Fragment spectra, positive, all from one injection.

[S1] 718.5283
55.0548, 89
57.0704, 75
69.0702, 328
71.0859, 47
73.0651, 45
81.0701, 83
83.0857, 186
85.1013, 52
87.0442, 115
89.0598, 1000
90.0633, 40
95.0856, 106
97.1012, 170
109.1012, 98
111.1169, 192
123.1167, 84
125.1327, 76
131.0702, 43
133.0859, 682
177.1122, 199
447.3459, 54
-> [M+NH4]+ of C35H72O13; a weak lead is CCCCCCCCCCCOCCOCCOCCOCCOCCOCCOCCOCCOCCOCCOCCOCCO or something close to it. Confidence 0.52. RT 3.5 min.
Fragment ions: m/z 55.0548 C4H7+ | m/z 57.0704 C4H9+ | m/z 69.0702 C5H9+ | m/z 71.0859 C5H11+ | m/z 73.0651 C4H9O+ | m/z 81.0701 C6H9+ | m/z 83.0857 C6H11+ | m/z 85.1013 C6H13+ | m/z 87.0442 C4H7O2+ | m/z 89.0598 C4H9O2+ | m/z 95.0856 C7H11+ | m/z 97.1012 C7H13+ | m/z 109.1012 C8H13+ | m/z 111.1169 C8H15+ | m/z 123.1167 C9H15+ | m/z 125.1327 C9H17+ | m/z 131.0702 C6H11O3+ | m/z 133.0859 C6H13O3+ | m/z 177.1122 C8H17O4+
Structure candidates for C35H72O13 [M+NH4]+, most likely first: CCCCCCCCCCCOCCOCCOCCOCCOCCOCCOCCOCCOCCOCCOCCOCCO 24% | other 76%

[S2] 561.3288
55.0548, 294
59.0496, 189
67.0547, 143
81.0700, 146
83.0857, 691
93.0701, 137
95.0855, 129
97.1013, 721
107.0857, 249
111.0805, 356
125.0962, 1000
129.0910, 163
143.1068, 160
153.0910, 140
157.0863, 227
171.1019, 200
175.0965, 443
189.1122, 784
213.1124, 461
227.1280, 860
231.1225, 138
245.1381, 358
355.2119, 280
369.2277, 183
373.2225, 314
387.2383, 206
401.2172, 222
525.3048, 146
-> Best ion formula, uncertain: C28H49O11+. RT 3.5 min.
Fragment ions: m/z 55.0548 C4H7+ | m/z 59.0496 C3H7O+ | m/z 67.0547 C5H7+ | m/z 81.0700 C6H9+ | m/z 83.0857 C6H11+ | m/z 93.0701 C7H9+ | m/z 95.0855 C7H11+ | m/z 97.1013 C7H13+ | m/z 107.0857 C8H11+ | m/z 111.0805 C7H11O+ | m/z 125.0962 C8H13O+ | m/z 129.0910 C7H13O2+ | m/z 143.1068 C8H15O2+ | m/z 153.0910 C9H13O2+ | m/z 157.0863 C8H13O3+ | m/z 171.1019 C9H15O3+ | m/z 175.0965 C8H15O4+ | m/z 189.1122 C9H17O4+ | m/z 213.1124 C11H17O4+ | m/z 227.1280 C12H19O4+ | m/z 231.1225 C11H19O5+ | m/z 245.1381 C12H21O5+ | m/z 355.2119 C19H31O6+ | m/z 369.2277 C20H33O6+ | m/z 373.2225 C19H33O7+ | m/z 387.2383 C20H35O7+ | m/z 401.2172 C20H33O8+ | m/z 525.3048 C28H45O9+ (loss of 2 H2O)

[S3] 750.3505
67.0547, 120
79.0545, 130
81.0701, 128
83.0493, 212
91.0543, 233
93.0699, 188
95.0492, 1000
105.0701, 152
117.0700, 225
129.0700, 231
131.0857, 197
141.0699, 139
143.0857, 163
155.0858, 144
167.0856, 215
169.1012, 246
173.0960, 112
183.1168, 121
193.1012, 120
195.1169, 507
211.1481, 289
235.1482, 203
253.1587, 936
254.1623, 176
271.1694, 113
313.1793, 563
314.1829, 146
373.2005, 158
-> Ion C34H56NO17+, likely [M+NH4]+ of C34H52O17; structure open. Confidence 0.75. RT 3.5 min.
Fragment ions: m/z 67.0547 C5H7+ | m/z 79.0545 C6H7+ | m/z 81.0701 C6H9+ | m/z 83.0493 C5H7O+ | m/z 91.0543 C7H7+ | m/z 93.0699 C7H9+ | m/z 95.0492 C6H7O+ | m/z 105.0701 C8H9+ | m/z 117.0700 C9H9+ | m/z 129.0700 C10H9+ | m/z 131.0857 C10H11+ | m/z 141.0699 C11H9+ | m/z 143.0857 C11H11+ | m/z 155.0858 C12H11+ | m/z 167.0856 C13H11+ | m/z 169.1012 C13H13+ | m/z 173.0960 C12H13O+ | m/z 183.1168 C14H15+ | m/z 193.1012 C15H13+ | m/z 195.1169 C15H15+ | m/z 211.1481 C16H19+ | m/z 235.1482 C18H19+ | m/z 253.1587 C18H21O+ | m/z 271.1694 C18H23O2+ | m/z 313.1793 C20H25O3+ | m/z 373.2005 C22H29O5+

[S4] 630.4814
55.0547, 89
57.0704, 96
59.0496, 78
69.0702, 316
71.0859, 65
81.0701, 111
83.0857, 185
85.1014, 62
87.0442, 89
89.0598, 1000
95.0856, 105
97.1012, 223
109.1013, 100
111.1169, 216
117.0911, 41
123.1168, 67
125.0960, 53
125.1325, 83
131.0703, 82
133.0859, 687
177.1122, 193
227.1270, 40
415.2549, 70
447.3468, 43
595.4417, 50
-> [M+NH4]+ of C31H64O11; a weak lead is CCCCCCCCCCCOCCOCCOCCOCCOCCOCCOCCOCCOCCOCCO or something close to it. Confidence 0.52. RT 3.5 min.
Fragment ions: m/z 55.0547 C4H7+ | m/z 57.0704 C4H9+ | m/z 59.0496 C3H7O+ | m/z 69.0702 C5H9+ | m/z 71.0859 C5H11+ | m/z 81.0701 C6H9+ | m/z 83.0857 C6H11+ | m/z 85.1014 C6H13+ | m/z 87.0442 C4H7O2+ | m/z 89.0598 C4H9O2+ | m/z 95.0856 C7H11+ | m/z 97.1012 C7H13+ | m/z 109.1013 C8H13+ | m/z 111.1169 C8H15+ | m/z 117.0911 C6H13O2+ | m/z 123.1168 C9H15+ | m/z 125.0960 C8H13O+ | m/z 125.1325 C9H17+ | m/z 131.0703 C6H11O3+ | m/z 133.0859 C6H13O3+ | m/z 177.1122 C8H17O4+ | m/z 227.1270 C12H19O4+ | m/z 415.2549 C18H39O10+ | m/z 595.4417 C31H63O10+ (loss of H2O + NH3)
Structure candidates for C31H64O11 [M+NH4]+, most likely first: CCCCCCCCCCCC(O)COCCOCCOCCOCCOCCOCCOCCOCCOCCO (in silico) 7% | CCCCCCCCCCCOCCOCCOCCOCCOCCOCCOCCOCCOCCOCCO 3% | other 90%

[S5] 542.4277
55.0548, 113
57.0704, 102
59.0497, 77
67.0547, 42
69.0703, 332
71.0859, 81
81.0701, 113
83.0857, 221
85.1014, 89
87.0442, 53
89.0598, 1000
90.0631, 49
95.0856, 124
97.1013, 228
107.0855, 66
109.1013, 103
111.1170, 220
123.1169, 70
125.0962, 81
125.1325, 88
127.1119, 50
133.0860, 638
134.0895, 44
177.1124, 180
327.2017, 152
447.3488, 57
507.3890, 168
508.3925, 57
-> Ion C27H60NO9+, likely [M+NH4]+ of C27H56O9; structure open. Likely class: Organooxygen compounds. Confidence 0.96. RT 3.5 min.
Fragment ions: m/z 55.0548 C4H7+ | m/z 57.0704 C4H9+ | m/z 59.0497 C3H7O+ | m/z 67.0547 C5H7+ | m/z 69.0703 C5H9+ | m/z 71.0859 C5H11+ | m/z 81.0701 C6H9+ | m/z 83.0857 C6H11+ | m/z 85.1014 C6H13+ | m/z 87.0442 C4H7O2+ | m/z 89.0598 C4H9O2+ | m/z 95.0856 C7H11+ | m/z 97.1013 C7H13+ | m/z 107.0855 C8H11+ | m/z 109.1013 C8H13+ | m/z 111.1170 C8H15+ | m/z 123.1169 C9H15+ | m/z 125.0962 C8H13O+ | m/z 125.1325 C9H17+ | m/z 127.1119 C8H15O+ | m/z 133.0860 C6H13O3+ | m/z 177.1124 C8H17O4+ | m/z 327.2017 C14H31O8+ | m/z 507.3890 C27H55O8+ (loss of H2O + NH3)
Structure candidates for C27H56O9 [M+NH4]+, most likely first: CCCCCCCCCCCC(O)COCCOCCOCCOCCOCCOCCOCCO (in silico) 9% | CCCCCCCCCCCCOCOCCOCCOCCOCCOCCOCCOCCO 5% | other 86%

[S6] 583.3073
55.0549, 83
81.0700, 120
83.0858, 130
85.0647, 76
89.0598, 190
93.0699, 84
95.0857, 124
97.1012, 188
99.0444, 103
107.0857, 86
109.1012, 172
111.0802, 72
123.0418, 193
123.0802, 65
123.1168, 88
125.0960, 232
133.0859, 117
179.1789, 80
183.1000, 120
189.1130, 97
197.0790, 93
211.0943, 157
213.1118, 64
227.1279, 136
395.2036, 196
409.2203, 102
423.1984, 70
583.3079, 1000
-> Best ion formula, uncertain: C28H48NaO11+. RT 3.5 min.
Fragment ions: m/z 55.0549 C4H7+ | m/z 81.0700 C6H9+ | m/z 83.0858 C6H11+ | m/z 85.0647 C5H9O+ | m/z 89.0598 C4H9O2+ | m/z 93.0699 C7H9+ | m/z 95.0857 C7H11+ | m/z 97.1012 C7H13+ | m/z 99.0444 C5H7O2+ | m/z 107.0857 C8H11+ | m/z 109.1012 C8H13+ | m/z 111.0802 C7H11O+ | m/z 123.0418 C5H8NaO2+ | m/z 123.0802 C8H11O+ | m/z 123.1168 C9H15+ | m/z 125.0960 C8H13O+ | m/z 133.0859 C6H13O3+ | m/z 179.1789 C13H23+ | m/z 183.1000 C8H16NaO3+ | m/z 189.1130 C9H17O4+ | m/z 197.0790 C8H14NaO4+ | m/z 211.0943 C9H16NaO4+ | m/z 213.1118 C11H17O4+ | m/z 227.1279 C12H19O4+ | m/z 423.1984 C20H32NaO8+ | m/z 583.3079 C28H48NaO11+ (precursor)

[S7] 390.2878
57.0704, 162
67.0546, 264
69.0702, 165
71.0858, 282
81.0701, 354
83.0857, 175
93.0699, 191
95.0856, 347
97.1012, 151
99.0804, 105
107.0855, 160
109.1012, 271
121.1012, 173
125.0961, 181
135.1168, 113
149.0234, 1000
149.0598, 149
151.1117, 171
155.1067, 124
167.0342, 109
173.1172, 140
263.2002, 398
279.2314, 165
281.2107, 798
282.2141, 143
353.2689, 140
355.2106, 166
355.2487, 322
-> By mass alone: 135.1168 C10H15+, 121.1012 C9H13+, 109.1012 C8H13+, 107.0855 C8H11+, 97.1012 C7H13+, 95.0856 C7H11+, 93.0699 C7H9+, 83.0857 C6H11+, 81.0701 C6H9+, 71.0858 C5H11+, 69.0702 C5H9+, 67.0546 C5H7+, 57.0704 C4H9+. RT 3.5 min.

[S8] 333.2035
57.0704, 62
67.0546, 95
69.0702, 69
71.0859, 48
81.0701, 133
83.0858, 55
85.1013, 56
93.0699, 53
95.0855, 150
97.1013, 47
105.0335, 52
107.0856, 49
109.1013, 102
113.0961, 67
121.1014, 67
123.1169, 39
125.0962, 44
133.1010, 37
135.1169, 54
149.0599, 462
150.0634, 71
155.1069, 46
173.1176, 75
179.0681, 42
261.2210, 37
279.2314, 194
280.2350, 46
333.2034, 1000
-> Best ion formula, uncertain: C18H30NaO4+. Confidence 0.56. RT 3.5 min.
Fragment ions: m/z 57.0704 C4H9+ | m/z 67.0546 C5H7+ | m/z 69.0702 C5H9+ | m/z 71.0859 C5H11+ | m/z 81.0701 C6H9+ | m/z 83.0858 C6H11+ | m/z 85.1013 C6H13+ | m/z 93.0699 C7H9+ | m/z 95.0855 C7H11+ | m/z 97.1013 C7H13+ | m/z 105.0335 C7H5O+ | m/z 107.0856 C8H11+ | m/z 109.1013 C8H13+ | m/z 113.0961 C7H13O+ | m/z 121.1014 C9H13+ | m/z 123.1169 C9H15+ | m/z 125.0962 C8H13O+ | m/z 133.1010 C10H13+ | m/z 135.1169 C10H15+ | m/z 149.0599 C9H9O2+ | m/z 155.1069 C9H15O2+ | m/z 173.1176 C9H17O3+ | m/z 179.0681 C8H12NaO3+ | m/z 333.2034 C18H30NaO4+ (precursor)

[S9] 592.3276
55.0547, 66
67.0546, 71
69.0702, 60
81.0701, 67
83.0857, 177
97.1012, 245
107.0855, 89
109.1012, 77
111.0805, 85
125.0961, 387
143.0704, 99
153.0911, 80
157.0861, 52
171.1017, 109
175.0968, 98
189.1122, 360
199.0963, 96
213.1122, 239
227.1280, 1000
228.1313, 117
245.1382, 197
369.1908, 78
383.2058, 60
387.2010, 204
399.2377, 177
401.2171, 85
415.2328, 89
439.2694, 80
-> Best ion formula, uncertain: C28H50NO12+. RT 3.4 min.
Fragment ions: m/z 55.0547 C4H7+ | m/z 67.0546 C5H7+ | m/z 69.0702 C5H9+ | m/z 81.0701 C6H9+ | m/z 83.0857 C6H11+ | m/z 97.1012 C7H13+ | m/z 107.0855 C8H11+ | m/z 109.1012 C8H13+ | m/z 111.0805 C7H11O+ | m/z 125.0961 C8H13O+ | m/z 143.0704 C7H11O3+ | m/z 153.0911 C9H13O2+ | m/z 157.0861 C8H13O3+ | m/z 171.1017 C9H15O3+ | m/z 175.0968 C8H15O4+ | m/z 189.1122 C9H17O4+ | m/z 199.0963 C10H15O4+ | m/z 213.1122 C11H17O4+ | m/z 227.1280 C12H19O4+ | m/z 245.1382 C12H21O5+ | m/z 369.1908 C19H29O7+ | m/z 383.2058 C20H31O7+ | m/z 387.2010 C19H31O8+ | m/z 399.2377 C21H35O7+ | m/z 401.2171 C20H33O8+ | m/z 415.2328 C21H35O8+ | m/z 439.2694 C24H39O7+

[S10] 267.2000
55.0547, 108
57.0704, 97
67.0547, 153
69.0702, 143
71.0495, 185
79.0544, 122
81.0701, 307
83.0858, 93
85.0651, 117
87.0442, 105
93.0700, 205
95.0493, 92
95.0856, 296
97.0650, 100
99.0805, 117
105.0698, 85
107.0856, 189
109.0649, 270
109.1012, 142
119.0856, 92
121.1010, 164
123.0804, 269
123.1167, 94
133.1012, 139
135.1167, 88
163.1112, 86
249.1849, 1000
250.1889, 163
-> By mass alone: 67.0547 C5H7+, 57.0704 C4H9+, 55.0547 C4H7+. RT 3.5 min.

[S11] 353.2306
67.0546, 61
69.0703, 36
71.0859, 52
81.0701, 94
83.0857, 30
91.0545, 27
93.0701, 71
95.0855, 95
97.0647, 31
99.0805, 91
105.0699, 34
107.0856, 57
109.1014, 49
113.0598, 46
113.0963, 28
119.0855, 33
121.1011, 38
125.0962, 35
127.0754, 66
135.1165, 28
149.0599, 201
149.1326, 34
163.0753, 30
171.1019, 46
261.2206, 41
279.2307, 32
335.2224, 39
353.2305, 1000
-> Best ion formula, uncertain: C18H34NaO5+. Confidence 0.79. RT 3.4 min.
Fragment ions: m/z 67.0546 C5H7+ | m/z 69.0703 C5H9+ | m/z 71.0859 C5H11+ | m/z 81.0701 C6H9+ | m/z 83.0857 C6H11+ | m/z 91.0545 C7H7+ | m/z 93.0701 C7H9+ | m/z 95.0855 C7H11+ | m/z 97.0647 C6H9O+ | m/z 99.0805 C6H11O+ | m/z 105.0699 C8H9+ | m/z 107.0856 C8H11+ | m/z 109.1014 C8H13+ | m/z 113.0598 C6H9O2+ | m/z 113.0963 C7H13O+ | m/z 119.0855 C9H11+ | m/z 121.1011 C9H13+ | m/z 125.0962 C8H13O+ | m/z 127.0754 C7H11O2+ | m/z 135.1165 C10H15+ | m/z 149.0599 C9H9O2+ | m/z 149.1326 C11H17+ | m/z 163.0753 C10H11O2+ | m/z 171.1019 C9H15O3+ | m/z 279.2307 C16H32NaO2+ (loss of C2H2O3) | m/z 353.2305 C18H34NaO5+ (precursor)

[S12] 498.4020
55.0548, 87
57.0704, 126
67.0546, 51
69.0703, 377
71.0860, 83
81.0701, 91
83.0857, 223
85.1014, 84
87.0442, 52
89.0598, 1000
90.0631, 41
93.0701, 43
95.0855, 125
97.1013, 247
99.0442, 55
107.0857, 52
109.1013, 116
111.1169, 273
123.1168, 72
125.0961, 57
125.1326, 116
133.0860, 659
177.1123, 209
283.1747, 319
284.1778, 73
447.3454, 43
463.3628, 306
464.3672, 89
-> [M+NH4]+ of C25H52O8; a weak lead is CCCCCCCCCCCOCCOCCOCCOCCOCCOCCOCCO or something close to it. Confidence 0.52. RT 3.5 min.
Fragment ions: m/z 55.0548 C4H7+ | m/z 57.0704 C4H9+ | m/z 67.0546 C5H7+ | m/z 69.0703 C5H9+ | m/z 71.0860 C5H11+ | m/z 81.0701 C6H9+ | m/z 83.0857 C6H11+ | m/z 85.1014 C6H13+ | m/z 87.0442 C4H7O2+ | m/z 89.0598 C4H9O2+ | m/z 93.0701 C7H9+ | m/z 95.0855 C7H11+ | m/z 97.1013 C7H13+ | m/z 99.0442 C5H7O2+ | m/z 107.0857 C8H11+ | m/z 109.1013 C8H13+ | m/z 111.1169 C8H15+ | m/z 123.1168 C9H15+ | m/z 125.0961 C8H13O+ | m/z 125.1326 C9H17+ | m/z 133.0860 C6H13O3+ | m/z 177.1123 C8H17O4+ | m/z 283.1747 C12H27O7+ | m/z 463.3628 C25H51O7+ (loss of H2O + NH3)
Structure candidates for C25H52O8 [M+NH4]+, most likely first: CCCCCCCCCCCC(O)COCCOCCOCCOCCOCCOCCO (in silico) 10% | CCCCCCCCCCCOCCOCCOCCOCCOCCOCCOCCO 4% | other 86%

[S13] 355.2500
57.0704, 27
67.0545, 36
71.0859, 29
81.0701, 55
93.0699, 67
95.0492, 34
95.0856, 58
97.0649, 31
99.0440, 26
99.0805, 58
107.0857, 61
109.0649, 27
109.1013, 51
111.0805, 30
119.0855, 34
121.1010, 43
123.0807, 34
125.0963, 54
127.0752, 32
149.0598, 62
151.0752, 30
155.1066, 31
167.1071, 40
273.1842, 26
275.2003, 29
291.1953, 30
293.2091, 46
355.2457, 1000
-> Best ion formula, uncertain: C20H35O5+. A better scan would help confirm this. Confidence 0.74. RT 3.4 min.
Fragment ions: m/z 57.0704 C4H9+ | m/z 67.0545 C5H7+ | m/z 71.0859 C5H11+ | m/z 81.0701 C6H9+ | m/z 93.0699 C7H9+ | m/z 95.0492 C6H7O+ | m/z 95.0856 C7H11+ | m/z 97.0649 C6H9O+ | m/z 99.0440 C5H7O2+ | m/z 99.0805 C6H11O+ | m/z 107.0857 C8H11+ | m/z 109.0649 C7H9O+ | m/z 109.1013 C8H13+ | m/z 111.0805 C7H11O+ | m/z 119.0855 C9H11+ | m/z 121.1010 C9H13+ | m/z 123.0807 C8H11O+ | m/z 125.0963 C8H13O+ | m/z 127.0752 C7H11O2+ | m/z 149.0598 C9H9O2+ | m/z 151.0752 C9H11O2+ | m/z 155.1066 C9H15O2+ | m/z 167.1071 C10H15O2+ | m/z 273.1842 C18H25O2+ (loss of C2H10O3) | m/z 275.2003 C18H27O2+ (loss of C2H8O3) | m/z 291.1953 C18H27O3+ (loss of C2H8O2) | m/z 293.2091 C18H29O3+ (loss of C2H6O2) | m/z 355.2457 C20H35O5+ (precursor)

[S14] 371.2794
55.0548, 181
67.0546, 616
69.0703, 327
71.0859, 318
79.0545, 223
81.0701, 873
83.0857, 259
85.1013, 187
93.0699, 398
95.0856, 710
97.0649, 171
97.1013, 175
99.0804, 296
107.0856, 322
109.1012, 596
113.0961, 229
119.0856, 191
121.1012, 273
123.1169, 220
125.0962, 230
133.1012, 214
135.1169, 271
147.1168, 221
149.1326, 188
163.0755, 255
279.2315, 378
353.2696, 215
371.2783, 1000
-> Ion C21H39O5+, likely [M+H]+ of C21H38O5; structure open. Confidence 0.71. RT 3.5 min.
Fragment ions: m/z 55.0548 C4H7+ | m/z 67.0546 C5H7+ | m/z 69.0703 C5H9+ | m/z 71.0859 C5H11+ | m/z 79.0545 C6H7+ | m/z 81.0701 C6H9+ | m/z 83.0857 C6H11+ | m/z 85.1013 C6H13+ | m/z 93.0699 C7H9+ | m/z 95.0856 C7H11+ | m/z 97.0649 C6H9O+ | m/z 97.1013 C7H13+ | m/z 99.0804 C6H11O+ | m/z 107.0856 C8H11+ | m/z 109.1012 C8H13+ | m/z 113.0961 C7H13O+ | m/z 119.0856 C9H11+ | m/z 121.1012 C9H13+ | m/z 123.1169 C9H15+ | m/z 125.0962 C8H13O+ | m/z 133.1012 C10H13+ | m/z 135.1169 C10H15+ | m/z 147.1168 C11H15+ | m/z 149.1326 C11H17+ | m/z 163.0755 C10H11O2+ | m/z 279.2315 C18H31O2+ (loss of C3H8O3) | m/z 353.2696 C21H37O4+ (loss of H2O) | m/z 371.2783 C21H39O5+ (precursor)

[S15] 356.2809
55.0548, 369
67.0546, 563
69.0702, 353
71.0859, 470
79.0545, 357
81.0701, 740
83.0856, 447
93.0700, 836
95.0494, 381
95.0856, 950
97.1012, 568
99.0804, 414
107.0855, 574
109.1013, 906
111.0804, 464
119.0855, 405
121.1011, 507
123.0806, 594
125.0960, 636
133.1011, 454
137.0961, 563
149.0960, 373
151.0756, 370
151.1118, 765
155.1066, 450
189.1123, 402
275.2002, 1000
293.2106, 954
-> Best ion formula, uncertain: C20H38NO4+. Confidence 0.83. RT 3.5 min.
Fragment ions: m/z 55.0548 C4H7+ | m/z 67.0546 C5H7+ | m/z 69.0702 C5H9+ | m/z 71.0859 C5H11+ | m/z 79.0545 C6H7+ | m/z 81.0701 C6H9+ | m/z 83.0856 C6H11+ | m/z 93.0700 C7H9+ | m/z 95.0494 C6H7O+ | m/z 95.0856 C7H11+ | m/z 97.1012 C7H13+ | m/z 99.0804 C6H11O+ | m/z 107.0855 C8H11+ | m/z 109.1013 C8H13+ | m/z 111.0804 C7H11O+ | m/z 119.0855 C9H11+ | m/z 121.1011 C9H13+ | m/z 123.0806 C8H11O+ | m/z 125.0960 C8H13O+ | m/z 133.1011 C10H13+ | m/z 137.0961 C9H13O+ | m/z 149.0960 C10H13O+ | m/z 151.0756 C9H11O2+ | m/z 151.1118 C10H15O+ | m/z 155.1066 C9H15O2+ | m/z 189.1123 C9H17O4+ | m/z 275.2002 C18H27O2+ (loss of C2H11NO2) | m/z 293.2106 C18H29O3+ (loss of C2H9NO)

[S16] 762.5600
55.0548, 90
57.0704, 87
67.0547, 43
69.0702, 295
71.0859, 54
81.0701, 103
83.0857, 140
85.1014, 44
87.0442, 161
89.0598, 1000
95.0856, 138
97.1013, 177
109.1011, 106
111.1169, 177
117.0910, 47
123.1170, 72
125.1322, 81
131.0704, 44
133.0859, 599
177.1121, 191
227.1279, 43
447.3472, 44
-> Best ion formula, uncertain: C37H80NO14+. Confidence 0.67. RT 3.5 min.
Fragment ions: m/z 55.0548 C4H7+ | m/z 57.0704 C4H9+ | m/z 67.0547 C5H7+ | m/z 69.0702 C5H9+ | m/z 71.0859 C5H11+ | m/z 81.0701 C6H9+ | m/z 83.0857 C6H11+ | m/z 85.1014 C6H13+ | m/z 87.0442 C4H7O2+ | m/z 89.0598 C4H9O2+ | m/z 95.0856 C7H11+ | m/z 97.1013 C7H13+ | m/z 109.1011 C8H13+ | m/z 111.1169 C8H15+ | m/z 117.0910 C6H13O2+ | m/z 123.1170 C9H15+ | m/z 125.1322 C9H17+ | m/z 131.0704 C6H11O3+ | m/z 133.0859 C6H13O3+ | m/z 177.1121 C8H17O4+ | m/z 227.1279 C12H19O4+

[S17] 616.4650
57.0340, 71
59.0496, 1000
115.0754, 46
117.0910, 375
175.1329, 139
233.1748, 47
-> Likely PPG (10), CC(O)COC(C)COC(C)COC(C)COC(C)COC(C)COC(C)COC(C)COC(C)COC(C)CO (C30H62O11, [M+NH4]+). Likely class: Organooxygen compounds. Confidence 0.81. RT 3.5 min.
Fragment ions: m/z 57.0340 C3H5O+ | m/z 59.0496 C3H7O+ | m/z 115.0754 C6H11O2+ | m/z 117.0910 C6H13O2+ | m/z 175.1329 C9H19O3+ | m/z 233.1748 C12H25O4+
Structure candidates for C30H62O11 [M+NH4]+, most likely first: PPG (10), CC(O)COC(C)COC(C)COC(C)COC(C)COC(C)COC(C)COC(C)COC(C)COC(C)CO 81% | CC(O)COC(C)COC(C)COC(C)COC(C)COCC(C)OCC(C)OCC(C)OCC(C)OCC(C)O 6% | other 13%

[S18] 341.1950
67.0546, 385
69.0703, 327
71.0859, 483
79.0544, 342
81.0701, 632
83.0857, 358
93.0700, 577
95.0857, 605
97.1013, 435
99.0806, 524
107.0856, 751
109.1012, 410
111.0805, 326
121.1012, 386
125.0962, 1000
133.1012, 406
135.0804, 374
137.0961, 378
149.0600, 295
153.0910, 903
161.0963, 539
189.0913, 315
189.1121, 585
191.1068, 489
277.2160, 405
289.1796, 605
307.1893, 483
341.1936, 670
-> Best ion formula, uncertain: C18H29O6+. A better scan would help confirm this. Confidence 0.89. RT 3.4 min.
Fragment ions: m/z 67.0546 C5H7+ | m/z 69.0703 C5H9+ | m/z 71.0859 C5H11+ | m/z 79.0544 C6H7+ | m/z 81.0701 C6H9+ | m/z 83.0857 C6H11+ | m/z 93.0700 C7H9+ | m/z 95.0857 C7H11+ | m/z 97.1013 C7H13+ | m/z 99.0806 C6H11O+ | m/z 107.0856 C8H11+ | m/z 109.1012 C8H13+ | m/z 111.0805 C7H11O+ | m/z 121.1012 C9H13+ | m/z 125.0962 C8H13O+ | m/z 133.1012 C10H13+ | m/z 135.0804 C9H11O+ | m/z 137.0961 C9H13O+ | m/z 149.0600 C9H9O2+ | m/z 153.0910 C9H13O2+ | m/z 161.0963 C11H13O+ | m/z 189.1121 C9H17O4+ | m/z 191.1068 C12H15O2+ | m/z 341.1936 C18H29O6+ (precursor)

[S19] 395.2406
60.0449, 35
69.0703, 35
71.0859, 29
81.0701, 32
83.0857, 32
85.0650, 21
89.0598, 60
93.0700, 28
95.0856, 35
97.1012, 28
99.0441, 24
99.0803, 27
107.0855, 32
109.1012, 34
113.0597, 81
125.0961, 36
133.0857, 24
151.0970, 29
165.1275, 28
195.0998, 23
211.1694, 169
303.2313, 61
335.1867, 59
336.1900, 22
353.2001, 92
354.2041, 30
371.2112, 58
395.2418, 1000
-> Best ion formula, uncertain: C22H35O6+. A better scan would help confirm this. Confidence 0.71. RT 3.5 min.
Fragment ions: m/z 69.0703 C5H9+ | m/z 71.0859 C5H11+ | m/z 81.0701 C6H9+ | m/z 83.0857 C6H11+ | m/z 85.0650 C5H9O+ | m/z 93.0700 C7H9+ | m/z 95.0856 C7H11+ | m/z 97.1012 C7H13+ | m/z 99.0441 C5H7O2+ | m/z 99.0803 C6H11O+ | m/z 107.0855 C8H11+ | m/z 109.1012 C8H13+ | m/z 113.0597 C6H9O2+ | m/z 125.0961 C8H13O+ | m/z 151.0970 C6H15O4+ | m/z 165.1275 C11H17O+ | m/z 211.1694 C13H23O2+ | m/z 303.2313 C20H31O2+ (loss of C2H4O4) | m/z 335.1867 C19H27O5+ (loss of C3H8O) | m/z 395.2418 C22H35O6+ (precursor)

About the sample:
Source: Homo sapiens
Instrument: Q Exactive
Extract: ethanol-water (9:1)
Material: oral cavity swab
Method: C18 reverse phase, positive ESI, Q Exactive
Time: day 3
MassIVE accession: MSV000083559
